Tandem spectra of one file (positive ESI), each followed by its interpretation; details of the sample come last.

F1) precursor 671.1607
productMz = 175.0388, h = 13, assignment = C10H7O3+ / productMz = 207.0652, h = 100, assignment = C11H11O4+ / productMz = 303.0500, h = 53, assignment = C15H11O7+ / productMz = 369.1190, h = 9, assignment = C17H21O9+
Interpretation: [M+H]+ of C32H30O16; a weak lead is COc1cc(C=CC(=O)OCC2OC(Oc3c(-c4ccc(O)c(O)c4)oc4cc(O)cc(O)c4c3=O)C(O)C(O)C2O)cc(OC)c1O or something close to it. Likely class: Flavonoids. (p = 0.52). Eluted at 5.3 min.
Possible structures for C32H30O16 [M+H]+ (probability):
- COc1cc(C=CC(=O)OCC2OC(Oc3c(-c4ccc(O)c(O)c4)oc4cc(O)cc(O)c4c3=O)C(O)C(O)C2O)cc(OC)c1O, p=0.28
- COc1cc(C=CC(=O)OCC2OC(Oc3cc(O)c4c(=O)c(O)c(-c5ccc(O)c(O)c5)oc4c3)C(O)C(O)C2O)cc(OC)c1O (in silico), p=0.07
- COc1cc(C=CC(=O)OCC2OC(Oc3cc4oc(-c5ccc(O)c(O)c5)cc(=O)c4c(O)c3O)C(O)C(O)C2O)cc(OC)c1O (in silico), p=0.04
- something else, p=0.61

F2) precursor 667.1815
productMz = 259.0599, h = 10, assignment = C14H11O5+ / productMz = 283.0601, h = 9, assignment = C16H11O5+ / productMz = 361.0704, h = 100, assignment = C21H13O6+ / productMz = 373.0708, h = 9, assignment = C22H13O6+ / productMz = 379.0809, h = 40, assignment = C21H15O7+ / productMz = 391.0810, h = 50, assignment = C22H15O7+ / productMz = 403.0809, h = 16, assignment = C23H15O7+ / productMz = 495.1076, h = 16, assignment = C29H19O8+ (loss of C8H12O4) / productMz = 497.1229, h = 17, assignment = C29H21O8+ (loss of C8H10O4) / productMz = 513.1179, h = 21, assignment = C29H21O9+ (loss of C8H10O3)
Interpretation: Ion C37H31O12+, likely [M+H]+ of C37H30O12; structure open. A better scan would help confirm this. (p = 0.72). Eluted at 5.3 min.

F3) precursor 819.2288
productMz = 135.0441, h = 59, assignment = C8H7O2+ / productMz = 139.0390, h = 100, assignment = C7H7O3+ / productMz = 163.0389, h = 68, assignment = C9H7O3+ / productMz = 231.0651, h = 79, assignment = C13H11O4+ / productMz = 255.0650, h = 73, assignment = C15H11O4+ / productMz = 259.0602, h = 49, assignment = C14H11O5+ / productMz = 271.0599, h = 54, assignment = C15H11O5+ / productMz = 361.0708, h = 68, assignment = C21H13O6+ / productMz = 391.0809, h = 49, assignment = C22H15O7+ / productMz = 513.1182, h = 77, assignment = C29H21O9+
Interpretation: [M+H]+ of C45H38O15; a weak lead is Oc1ccc(C2Oc3c4c(c(C5c6ccc(O)cc6OC(c6ccc(O)c(O)c6)C5O)c(O)c3C(c3ccc(O)cc3O)C2O)OC(c2ccc(O)c(O)c2)C(O)C4)cc1 or something close to it. (p = 0.52). Eluted at 5.4 min.

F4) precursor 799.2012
productMz = 269.0806, h = 26, assignment = C16H13O4+ / productMz = 375.0859, h = 22, assignment = C22H15O6+ / productMz = 433.0927, h = 20, assignment = C24H17O8+ / productMz = 493.0908, h = 36, assignment = C29H17O8+ / productMz = 511.1023, h = 93, assignment = C29H19O9+ / productMz = 523.1038, h = 16, assignment = C30H19O9+ / productMz = 537.1188, h = 24, assignment = C31H21O9+ / productMz = 645.1371, h = 17 / productMz = 663.1551, h = 30 / productMz = 799.2000, h = 100, assignment = C45H35O14+ precursor
Interpretation: Best ion formula, uncertain: C45H35O14+. (p = 0.56). Eluted at 5.4 min.

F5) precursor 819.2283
productMz = 135.0440, h = 42, assignment = C8H7O2+ / productMz = 139.0390, h = 100, assignment = C7H7O3+ / productMz = 163.0389, h = 51, assignment = C9H7O3+ / productMz = 231.0649, h = 88, assignment = C13H11O4+ / productMz = 255.0649, h = 55, assignment = C15H11O4+ / productMz = 257.0803, h = 55, assignment = C15H13O4+ / productMz = 271.0603, h = 46, assignment = C15H11O5+ / productMz = 361.0710, h = 68, assignment = C21H13O6+ / productMz = 391.0815, h = 54, assignment = C22H15O7+ / productMz = 513.1187, h = 68, assignment = C29H21O9+
Interpretation: [M+H]+ of C45H38O15; a weak lead is Oc1ccc(C2Oc3c4c(c(C5c6ccc(O)cc6OC(c6ccc(O)c(O)c6)C5O)c(O)c3C(c3ccc(O)cc3O)C2O)OC(c2ccc(O)c(O)c2)C(O)C4)cc1 or something close to it. Likely class: Flavonoids. (p = 0.52). Eluted at 5.4 min.

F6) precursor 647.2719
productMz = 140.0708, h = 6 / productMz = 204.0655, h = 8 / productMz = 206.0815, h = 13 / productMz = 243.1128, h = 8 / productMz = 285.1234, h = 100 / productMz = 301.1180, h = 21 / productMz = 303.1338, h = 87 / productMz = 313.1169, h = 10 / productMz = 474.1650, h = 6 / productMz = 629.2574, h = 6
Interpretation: Best ion formula, uncertain: C33H43O13+. A better scan would help confirm this. Some main peaks are unassigned, so the spectrum may be mixed. Eluted at 5.4 min.

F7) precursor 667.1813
productMz = 259.0604, h = 15, assignment = C14H11O5+ / productMz = 361.0707, h = 100, assignment = C21H13O6+ / productMz = 377.1016, h = 21, assignment = C22H17O6+ / productMz = 379.0809, h = 57, assignment = C21H15O7+ / productMz = 391.0805, h = 59, assignment = C22H15O7+ / productMz = 403.0802, h = 15, assignment = C23H15O7+ / productMz = 405.0963, h = 22, assignment = C23H17O7+ / productMz = 495.1055, h = 22 / productMz = 497.1204, h = 17 / productMz = 513.1178, h = 41, assignment = C29H21O9+ (loss of C8H10O3)
Interpretation: Ion C37H31O12+, likely [M+H]+ of C37H30O12; structure open. A better scan would help confirm this. (p = 0.72). Eluted at 5.4 min.

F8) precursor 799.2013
productMz = 269.0812, h = 15, assignment = C16H13O4+ / productMz = 375.0868, h = 18, assignment = C22H15O6+ / productMz = 401.1055, h = 16 / productMz = 433.0910, h = 19, assignment = C24H17O8+ / productMz = 493.0908, h = 30, assignment = C29H17O8+ / productMz = 509.1226, h = 19, assignment = C30H21O8+ / productMz = 511.1020, h = 69, assignment = C29H19O9+ / productMz = 569.1418, h = 15 / productMz = 663.1522, h = 17 / productMz = 799.2003, h = 100, assignment = C45H35O14+ precursor
Interpretation: Best ion formula, uncertain: C45H35O14+. (p = 0.56). Eluted at 5.4 min.

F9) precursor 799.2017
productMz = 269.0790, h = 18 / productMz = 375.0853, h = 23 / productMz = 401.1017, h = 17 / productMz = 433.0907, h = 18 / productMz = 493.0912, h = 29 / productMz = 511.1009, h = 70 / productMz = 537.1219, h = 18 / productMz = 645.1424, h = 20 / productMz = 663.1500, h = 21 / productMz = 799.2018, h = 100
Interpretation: Best ion formula, uncertain: C45H35O14+. Eluted at 5.4 min.

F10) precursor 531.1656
productMz = 123.0443, h = 12, assignment = C7H7O2+ / productMz = 259.0601, h = 48, assignment = C14H11O5+ / productMz = 285.0757, h = 100, assignment = C16H13O5+ / productMz = 395.1129, h = 15, assignment = C22H19O7+ (loss of C8H8O2) / productMz = 421.1280, h = 10, assignment = C24H21O7+ (loss of C6H6O2)
Interpretation: Ion C30H27O9+, likely [M+H]+ of C30H26O9; structure open. Likely class: Flavonoids. (p = 0.82). Eluted at 5.4 min.
Possible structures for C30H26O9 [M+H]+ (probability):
- Oc1ccc(C2Oc3c(c(O)cc(O)c3C3CC(c4ccc(O)c(O)c4)Oc4cc(O)ccc43)CC2O)cc1 (in silico), p=0.06
- Oc1ccc2c(c1)OC(c1ccc(O)c(O)c1)CC2c1c(O)cc(O)c2c1OC(c1ccc(O)c(O)c1)CC2 (in silico), p=0.04
- Oc1ccc(C2Oc3c(c(O)cc(O)c3C3c4ccc(O)cc4OC(c4ccc(O)cc4)C3O)CC2O)cc1, p=0.03
- something else, p=0.87

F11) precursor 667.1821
productMz = 259.0603, h = 25, assignment = C14H11O5+ / productMz = 361.0706, h = 100, assignment = C21H13O6+ / productMz = 379.0812, h = 63, assignment = C21H15O7+ / productMz = 387.0833, h = 20 / productMz = 391.0806, h = 78, assignment = C22H15O7+ / productMz = 403.0805, h = 23, assignment = C23H15O7+ / productMz = 405.0962, h = 43, assignment = C23H17O7+ / productMz = 417.0963, h = 37, assignment = C24H17O7+ / productMz = 495.1054, h = 20 / productMz = 513.1172, h = 46, assignment = C29H21O9+ (loss of C8H10O3)
Interpretation: Ion C37H31O12+, likely [M+H]+ of C37H30O12; structure open. A better scan would help confirm this. (p = 0.72). Eluted at 5.4 min.

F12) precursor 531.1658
productMz = 123.0442, h = 11, assignment = C7H7O2+ / productMz = 259.0601, h = 48, assignment = C14H11O5+ / productMz = 285.0756, h = 100, assignment = C16H13O5+ / productMz = 395.1123, h = 16, assignment = C22H19O7+ (loss of C8H8O2) / productMz = 421.1286, h = 9, assignment = C24H21O7+ (loss of C6H6O2)
Interpretation: Ion C30H27O9+, likely [M+H]+ of C30H26O9; structure open. Likely class: Flavonoids. (p = 0.82). Eluted at 5.4 min.
Possible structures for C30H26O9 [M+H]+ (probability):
- Oc1ccc(C2Oc3c(c(O)cc(O)c3C3CC(c4ccc(O)c(O)c4)Oc4cc(O)ccc43)CC2O)cc1 (in silico), p=0.06
- Oc1ccc2c(c1)OC(c1ccc(O)c(O)c1)CC2c1c(O)cc(O)c2c1OC(c1ccc(O)c(O)c1)CC2 (in silico), p=0.04
- Oc1ccc(C2Oc3c(c(O)cc(O)c3C3c4ccc(O)cc4OC(c4ccc(O)cc4)C3O)CC2O)cc1, p=0.03
- something else, p=0.87

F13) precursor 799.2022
productMz = 269.0800, h = 22, assignment = C16H13O4+ / productMz = 375.0860, h = 17, assignment = C22H15O6+ / productMz = 391.0814, h = 21, assignment = C22H15O7+ / productMz = 401.1044, h = 15 / productMz = 433.0915, h = 23, assignment = C24H17O8+ / productMz = 493.0899, h = 50 / productMz = 511.1024, h = 74, assignment = C29H19O9+ / productMz = 523.1025, h = 17, assignment = C30H19O9+ / productMz = 645.1425, h = 19 / productMz = 799.1992, h = 100, assignment = C45H35O14+ precursor
Interpretation: Best ion formula, uncertain: C45H35O14+. (p = 0.56). Eluted at 5.4 min.

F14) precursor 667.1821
productMz = 231.0654, h = 18, assignment = C13H11O4+ / productMz = 259.0599, h = 24, assignment = C14H11O5+ / productMz = 361.0708, h = 100, assignment = C21H13O6+ / productMz = 379.0812, h = 70, assignment = C21H15O7+ / productMz = 391.0806, h = 85, assignment = C22H15O7+ / productMz = 403.0815, h = 20, assignment = C23H15O7+ / productMz = 405.0964, h = 40, assignment = C23H17O7+ / productMz = 417.0979, h = 32, assignment = C24H17O7+ / productMz = 495.1057, h = 17 / productMz = 513.1166, h = 35
Interpretation: Ion C37H31O12+, likely [M+H]+ of C37H30O12; structure open. A better scan would help confirm this. (p = 0.72). Eluted at 5.5 min.

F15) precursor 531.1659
productMz = 123.0443, h = 13, assignment = C7H7O2+ / productMz = 147.0440, h = 4, assignment = C9H7O2+ / productMz = 241.0495, h = 4, assignment = C14H9O4+ / productMz = 259.0601, h = 56, assignment = C14H11O5+ / productMz = 285.0757, h = 100, assignment = C16H13O5+ / productMz = 395.1131, h = 18, assignment = C22H19O7+ (loss of C8H8O2) / productMz = 421.1289, h = 8, assignment = C24H21O7+ (loss of C6H6O2)
Interpretation: Ion C30H27O9+, likely [M+H]+ of C30H26O9; structure open. (p = 0.82). Eluted at 5.5 min.
Possible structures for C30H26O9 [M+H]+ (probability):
- Oc1ccc(C2Oc3c(c(O)cc(O)c3C3CC(c4ccc(O)c(O)c4)Oc4cc(O)ccc43)CC2O)cc1 (in silico), p=0.06
- Oc1ccc2c(c1)OC(c1ccc(O)c(O)c1)CC2c1c(O)cc(O)c2c1OC(c1ccc(O)c(O)c1)CC2 (in silico), p=0.04
- Oc1ccc(C2Oc3c(c(O)cc(O)c3C3c4ccc(O)cc4OC(c4ccc(O)cc4)C3O)CC2O)cc1, p=0.03
- something else, p=0.87

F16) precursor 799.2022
productMz = 231.0662, h = 15, assignment = C13H11O4+ / productMz = 269.0813, h = 21, assignment = C16H13O4+ / productMz = 433.0928, h = 15, assignment = C24H17O8+ / productMz = 493.0896, h = 37 / productMz = 511.1017, h = 76, assignment = C29H19O9+ / productMz = 523.1037, h = 17, assignment = C30H19O9+ / productMz = 537.1135, h = 19 / productMz = 645.1420, h = 20 / productMz = 663.1511, h = 23, assignment = C37H27O12+ (loss of C8H8O2) / productMz = 799.2021, h = 100, assignment = C45H35O14+ precursor
Interpretation: Best ion formula, uncertain: C45H35O14+. (p = 0.56). Eluted at 5.5 min.

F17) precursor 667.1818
productMz = 231.0654, h = 18, assignment = C13H11O4+ / productMz = 259.0600, h = 17, assignment = C14H11O5+ / productMz = 361.0706, h = 100, assignment = C21H13O6+ / productMz = 379.0810, h = 72, assignment = C21H15O7+ / productMz = 391.0809, h = 75, assignment = C22H15O7+ / productMz = 403.0804, h = 20, assignment = C23H15O7+ / productMz = 405.0959, h = 26, assignment = C23H17O7+ / productMz = 417.0976, h = 21, assignment = C24H17O7+ / productMz = 495.1080, h = 14, assignment = C29H19O8+ (loss of C8H12O4) / productMz = 513.1187, h = 42, assignment = C29H21O9+ (loss of C8H10O3)
Interpretation: Ion C37H31O12+, likely [M+H]+ of C37H30O12; structure open. A better scan would help confirm this. (p = 0.71). Eluted at 5.5 min.

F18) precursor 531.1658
productMz = 123.0442, h = 15, assignment = C7H7O2+ / productMz = 147.0439, h = 5, assignment = C9H7O2+ / productMz = 149.0601, h = 5, assignment = C9H9O2+ / productMz = 259.0601, h = 56, assignment = C14H11O5+ / productMz = 285.0757, h = 100, assignment = C16H13O5+ / productMz = 395.1124, h = 17, assignment = C22H19O7+ (loss of C8H8O2) / productMz = 421.1284, h = 7, assignment = C24H21O7+ (loss of C6H6O2)
Interpretation: Ion C30H27O9+, likely [M+H]+ of C30H26O9; structure open. (p = 0.82). Eluted at 5.5 min.
Possible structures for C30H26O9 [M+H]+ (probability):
- Oc1ccc(C2Oc3c(c(O)cc(O)c3C3CC(c4ccc(O)c(O)c4)Oc4cc(O)ccc43)CC2O)cc1 (in silico), p=0.06
- Oc1ccc2c(c1)OC(c1ccc(O)c(O)c1)CC2c1c(O)cc(O)c2c1OC(c1ccc(O)c(O)c1)CC2 (in silico), p=0.04
- Oc1ccc(C2Oc3c(c(O)cc(O)c3C3c4ccc(O)cc4OC(c4ccc(O)cc4)C3O)CC2O)cc1, p=0.03
- something else, p=0.87

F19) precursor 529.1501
productMz = 123.0443, h = 68, assignment = C7H7O2+ / productMz = 147.0441, h = 86, assignment = C9H7O2+ / productMz = 255.0653, h = 44, assignment = C15H11O4+ / productMz = 257.0808, h = 29, assignment = C15H13O4+ / productMz = 377.1018, h = 100, assignment = C22H17O6+ (loss of C8H8O3) / productMz = 389.1014, h = 47, assignment = C23H17O6+ (loss of C7H8O3) / productMz = 393.0969, h = 96, assignment = C22H17O7+ (loss of C8H8O2) / productMz = 401.1024, h = 39, assignment = C24H17O6+ (loss of C6H8O3) / productMz = 511.1396, h = 29, assignment = C30H23O8+ (loss of H2O) / productMz = 529.1459, h = 29, assignment = C30H25O9+ precursor
Interpretation: Ion C30H25O9+, likely [M+H]+ of C30H24O9; structure open. (p = 0.86). Eluted at 5.5 min.

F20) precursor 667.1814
productMz = 259.0602, h = 24, assignment = C14H11O5+ / productMz = 361.0706, h = 100, assignment = C21H13O6+ / productMz = 379.0802, h = 100 / productMz = 387.0869, h = 17, assignment = C23H15O6+ / productMz = 391.0809, h = 90, assignment = C22H15O7+ / productMz = 405.0969, h = 50, assignment = C23H17O7+ / productMz = 417.0987, h = 20 / productMz = 497.1226, h = 19, assignment = C29H21O8+ (loss of C8H10O4) / productMz = 513.1190, h = 51, assignment = C29H21O9+ (loss of C8H10O3) / productMz = 515.1339, h = 18, assignment = C29H23O9+ (loss of C8H8O3)
Interpretation: Ion C37H31O12+, likely [M+H]+ of C37H30O12; structure open. A better scan would help confirm this. (p = 0.72). Eluted at 5.5 min.

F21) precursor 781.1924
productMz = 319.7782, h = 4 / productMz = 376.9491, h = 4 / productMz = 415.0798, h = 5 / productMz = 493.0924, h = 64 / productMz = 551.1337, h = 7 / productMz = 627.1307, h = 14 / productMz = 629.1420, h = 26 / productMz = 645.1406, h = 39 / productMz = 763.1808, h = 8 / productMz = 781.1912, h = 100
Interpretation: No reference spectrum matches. No confident formula. Losses from the precursor: H2O to 763.1808. Eluted at 5.5 min.

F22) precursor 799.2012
productMz = 375.0863, h = 14, assignment = C22H15O6+ / productMz = 401.1049, h = 12 / productMz = 433.0912, h = 16, assignment = C24H17O8+ / productMz = 493.0914, h = 40, assignment = C29H17O8+ / productMz = 509.1219, h = 13, assignment = C30H21O8+ / productMz = 511.1020, h = 65, assignment = C29H19O9+ / productMz = 537.1168, h = 20, assignment = C31H21O9+ / productMz = 647.1508, h = 12, assignment = C44H23O6+ (loss of CH12O8) / productMz = 663.1502, h = 21, assignment = C37H27O12+ (loss of C8H8O2) / productMz = 799.2015, h = 100, assignment = C45H35O14+ precursor
Interpretation: Best ion formula, uncertain: C45H35O14+. (p = 0.56). Eluted at 5.5 min.

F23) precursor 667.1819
productMz = 231.0646, h = 16, assignment = C13H11O4+ / productMz = 259.0598, h = 16, assignment = C14H11O5+ / productMz = 361.0704, h = 100, assignment = C21H13O6+ / productMz = 379.0810, h = 56, assignment = C21H15O7+ / productMz = 391.0813, h = 56, assignment = C22H15O7+ / productMz = 403.0810, h = 22, assignment = C23H15O7+ / productMz = 405.0967, h = 35, assignment = C23H17O7+ / productMz = 495.1074, h = 15, assignment = C29H19O8+ (loss of C8H12O4) / productMz = 497.1235, h = 15, assignment = C29H21O8+ (loss of C8H10O4) / productMz = 513.1190, h = 31, assignment = C29H21O9+ (loss of C8H10O3)
Interpretation: Ion C37H31O12+, likely [M+H]+ of C37H30O12; structure open. A better scan would help confirm this. (p = 0.72). Eluted at 5.6 min.

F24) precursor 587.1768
productMz = 85.0289, h = 16, assignment = C4H5O2+ / productMz = 153.0546, h = 27, assignment = C8H9O3+ / productMz = 201.0545, h = 20, assignment = C12H9O3+ / productMz = 205.0494, h = 24, assignment = C11H9O4+ / productMz = 219.0654, h = 30, assignment = C12H11O4+ / productMz = 251.0546, h = 16, assignment = C12H11O6+ / productMz = 397.1278, h = 19, assignment = C22H21O7+ (loss of C7H10O6) / productMz = 407.1118, h = 22, assignment = C23H19O7+ (loss of C6H12O6) / productMz = 425.1230, h = 100, assignment = C23H21O8+ (loss of C6H10O5) / productMz = 587.1767, h = 45, assignment = C29H31O13+ precursor
Interpretation: Best ion formula, uncertain: C29H31O13+. A better scan would help confirm this. (p = 0.73). Eluted at 5.6 min.
Possible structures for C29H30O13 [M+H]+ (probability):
- COc1cc(-c2c(C)cc(O)cc2OC2OC(COC(=O)C=Cc3ccc(O)c(OC)c3)C(O)C(O)C2O)oc(=O)c1, p=0.12
- COc1cc(-c2c(C)cc(O)cc2OC2OC(CO)C(O)C(O)C2OC(=O)C=Cc2ccc(O)c(OC)c2)oc(=O)c1 (in silico), p=0.07
- something else, p=0.81

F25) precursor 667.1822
productMz = 259.0587, h = 17 / productMz = 361.0704, h = 100, assignment = C21H13O6+ / productMz = 379.0808, h = 63, assignment = C21H15O7+ / productMz = 387.0871, h = 15, assignment = C23H15O6+ / productMz = 391.0812, h = 70, assignment = C22H15O7+ / productMz = 403.0801, h = 17 / productMz = 405.0964, h = 29, assignment = C23H17O7+ / productMz = 417.0969, h = 20, assignment = C24H17O7+ / productMz = 495.1046, h = 17 / productMz = 513.1177, h = 37, assignment = C29H21O9+ (loss of C8H10O3)
Interpretation: Best ion formula, uncertain: C37H31O12+. A better scan would help confirm this. (p = 0.67). Eluted at 5.6 min.

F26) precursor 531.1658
productMz = 123.0443, h = 15, assignment = C7H7O2+ / productMz = 147.0439, h = 7, assignment = C9H7O2+ / productMz = 149.0603, h = 6, assignment = C9H9O2+ / productMz = 259.0602, h = 68, assignment = C14H11O5+ / productMz = 285.0757, h = 100, assignment = C16H13O5+ / productMz = 395.1129, h = 27, assignment = C22H19O7+ (loss of C8H8O2) / productMz = 421.1289, h = 9, assignment = C24H21O7+ (loss of C6H6O2)
Interpretation: Ion C30H27O9+, likely [M+H]+ of C30H26O9; structure open. Likely class: Flavonoids. (p = 0.82). Eluted at 5.6 min.
Possible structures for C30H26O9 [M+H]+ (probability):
- Oc1ccc(C2Oc3c(c(O)cc(O)c3C3CC(c4ccc(O)c(O)c4)Oc4cc(O)ccc43)CC2O)cc1 (in silico), p=0.06
- Oc1ccc2c(c1)OC(c1ccc(O)c(O)c1)CC2c1c(O)cc(O)c2c1OC(c1ccc(O)c(O)c1)CC2 (in silico), p=0.04
- Oc1ccc(C2Oc3c(c(O)cc(O)c3C3c4ccc(O)cc4OC(c4ccc(O)cc4)C3O)CC2O)cc1, p=0.03
- something else, p=0.87

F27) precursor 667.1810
productMz = 361.0706, h = 100, assignment = C21H13O6+ / productMz = 379.0810, h = 81, assignment = C21H15O7+ / productMz = 391.0808, h = 77, assignment = C22H15O7+ / productMz = 403.0808, h = 21, assignment = C23H15O7+ / productMz = 405.0966, h = 29, assignment = C23H17O7+ / productMz = 417.0964, h = 20, assignment = C24H17O7+ / productMz = 495.1071, h = 17, assignment = C29H19O8+ (loss of C8H12O4) / productMz = 497.1245, h = 18, assignment = C29H21O8+ (loss of C8H10O4) / productMz = 513.1176, h = 44, assignment = C29H21O9+ (loss of C8H10O3) / productMz = 515.1324, h = 17, assignment = C29H23O9+ (loss of C8H8O3)
Interpretation: Ion C37H31O12+, likely [M+H]+ of C37H30O12; structure open. A better scan would help confirm this. (p = 0.72). Eluted at 5.6 min.

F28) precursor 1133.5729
productMz = 85.0288, h = 20, assignment = C4H5O2+ / productMz = 97.0288, h = 27, assignment = C5H5O2+ / productMz = 115.0392, h = 34, assignment = C5H7O3+ / productMz = 129.0546, h = 7, assignment = C6H9O3+ / productMz = 141.0184, h = 12, assignment = C6H5O4+ / productMz = 157.0495, h = 44, assignment = C7H9O4+ / productMz = 175.0602, h = 100, assignment = C7H11O5+ / productMz = 421.3450, h = 18 / productMz = 439.3558, h = 16 / productMz = 613.4153, h = 11
Interpretation: Ion C55H89O24+, likely [M+H]+ of C55H88O24; structure open. Likely class: Prenol lipids. (p = 0.87). Eluted at 5.6 min.

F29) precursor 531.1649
productMz = 123.0442, h = 13, assignment = C7H7O2+ / productMz = 259.0601, h = 74, assignment = C14H11O5+ / productMz = 285.0757, h = 100, assignment = C16H13O5+ / productMz = 395.1127, h = 27, assignment = C22H19O7+ (loss of C8H8O2) / productMz = 421.1289, h = 6, assignment = C24H21O7+ (loss of C6H6O2)
Interpretation: Ion C30H27O9+, likely [M+H]+ of C30H26O9; structure open. Likely class: Flavonoids. (p = 0.82). Eluted at 5.6 min.
Possible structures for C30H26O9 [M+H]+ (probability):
- Oc1ccc(C2Oc3c(c(O)cc(O)c3C3CC(c4ccc(O)c(O)c4)Oc4cc(O)ccc43)CC2O)cc1 (in silico), p=0.06
- Oc1ccc2c(c1)OC(c1ccc(O)c(O)c1)CC2c1c(O)cc(O)c2c1OC(c1ccc(O)c(O)c1)CC2 (in silico), p=0.04
- Oc1ccc(C2Oc3c(c(O)cc(O)c3C3c4ccc(O)cc4OC(c4ccc(O)cc4)C3O)CC2O)cc1, p=0.03
- something else, p=0.87

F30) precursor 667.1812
productMz = 259.0602, h = 22, assignment = C14H11O5+ / productMz = 361.0702, h = 100, assignment = C21H13O6+ / productMz = 379.0813, h = 75, assignment = C21H15O7+ / productMz = 387.0860, h = 16, assignment = C23H15O6+ / productMz = 391.0812, h = 82, assignment = C22H15O7+ / productMz = 403.0827, h = 19 / productMz = 405.0968, h = 35, assignment = C23H17O7+ / productMz = 417.0942, h = 19 / productMz = 495.1075, h = 18, assignment = C29H19O8+ (loss of C8H12O4) / productMz = 513.1185, h = 39, assignment = C29H21O9+ (loss of C8H10O3)
Interpretation: Ion C37H31O12+, likely [M+H]+ of C37H30O12; structure open. A better scan would help confirm this. (p = 0.72). Eluted at 5.6 min.

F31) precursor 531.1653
productMz = 123.0443, h = 12, assignment = C7H7O2+ / productMz = 259.0600, h = 70, assignment = C14H11O5+ / productMz = 285.0756, h = 100, assignment = C16H13O5+ / productMz = 395.1125, h = 30, assignment = C22H19O7+ (loss of C8H8O2) / productMz = 421.1278, h = 7, assignment = C24H21O7+ (loss of C6H6O2)
Interpretation: Ion C30H27O9+, likely [M+H]+ of C30H26O9; structure open. (p = 0.82). Eluted at 5.6 min.
Possible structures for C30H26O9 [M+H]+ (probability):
- Oc1ccc(C2Oc3c(c(O)cc(O)c3C3CC(c4ccc(O)c(O)c4)Oc4cc(O)ccc43)CC2O)cc1 (in silico), p=0.06
- Oc1ccc2c(c1)OC(c1ccc(O)c(O)c1)CC2c1c(O)cc(O)c2c1OC(c1ccc(O)c(O)c1)CC2 (in silico), p=0.04
- Oc1ccc(C2Oc3c(c(O)cc(O)c3C3c4ccc(O)cc4OC(c4ccc(O)cc4)C3O)CC2O)cc1, p=0.03
- something else, p=0.87

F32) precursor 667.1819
productMz = 231.0652, h = 23, assignment = C13H11O4+ / productMz = 259.0596, h = 19, assignment = C14H11O5+ / productMz = 361.0706, h = 100, assignment = C21H13O6+ / productMz = 379.0816, h = 66, assignment = C21H15O7+ / productMz = 391.0811, h = 78, assignment = C22H15O7+ / productMz = 403.0814, h = 18, assignment = C23H15O7+ / productMz = 405.0961, h = 37, assignment = C23H17O7+ / productMz = 417.0969, h = 18, assignment = C24H17O7+ / productMz = 497.1276, h = 16 / productMz = 513.1178, h = 43, assignment = C29H21O9+ (loss of C8H10O3)
Interpretation: Ion C37H31O12+, likely [M+H]+ of C37H30O12; structure open. A better scan would help confirm this. (p = 0.71). Eluted at 5.6 min.

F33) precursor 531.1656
productMz = 123.0442, h = 15, assignment = C7H7O2+ / productMz = 231.0647, h = 4, assignment = C13H11O4+ / productMz = 259.0600, h = 79, assignment = C14H11O5+ / productMz = 285.0757, h = 100, assignment = C16H13O5+ / productMz = 395.1129, h = 31, assignment = C22H19O7+ (loss of C8H8O2) / productMz = 421.1282, h = 6, assignment = C24H21O7+ (loss of C6H6O2)
Interpretation: Ion C30H27O9+, likely [M+H]+ of C30H26O9; structure open. Likely class: Flavonoids. (p = 0.82). Eluted at 5.7 min.
Possible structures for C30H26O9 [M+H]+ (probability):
- Oc1ccc(C2Oc3c(c(O)cc(O)c3C3CC(c4ccc(O)c(O)c4)Oc4cc(O)ccc43)CC2O)cc1 (in silico), p=0.06
- Oc1ccc2c(c1)OC(c1ccc(O)c(O)c1)CC2c1c(O)cc(O)c2c1OC(c1ccc(O)c(O)c1)CC2 (in silico), p=0.04
- Oc1ccc(C2Oc3c(c(O)cc(O)c3C3c4ccc(O)cc4OC(c4ccc(O)cc4)C3O)CC2O)cc1, p=0.03
- something else, p=0.87

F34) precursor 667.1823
productMz = 231.0651, h = 19, assignment = C13H11O4+ / productMz = 259.0600, h = 16, assignment = C14H11O5+ / productMz = 361.0705, h = 100, assignment = C21H13O6+ / productMz = 379.0812, h = 73, assignment = C21H15O7+ / productMz = 391.0811, h = 90, assignment = C22H15O7+ / productMz = 403.0807, h = 21, assignment = C23H15O7+ / productMz = 405.0966, h = 30, assignment = C23H17O7+ / productMz = 417.0967, h = 21, assignment = C24H17O7+ / productMz = 495.1073, h = 15, assignment = C29H19O8+ (loss of C8H12O4) / productMz = 513.1187, h = 33, assignment = C29H21O9+ (loss of C8H10O3)
Interpretation: Ion C37H31O12+, likely [M+H]+ of C37H30O12; structure open. A better scan would help confirm this. (p = 0.72). Eluted at 5.7 min.

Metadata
Organism or sample type: Dalbergia ecastaphyllum
Acquired on: Orbitrap Fusion
Study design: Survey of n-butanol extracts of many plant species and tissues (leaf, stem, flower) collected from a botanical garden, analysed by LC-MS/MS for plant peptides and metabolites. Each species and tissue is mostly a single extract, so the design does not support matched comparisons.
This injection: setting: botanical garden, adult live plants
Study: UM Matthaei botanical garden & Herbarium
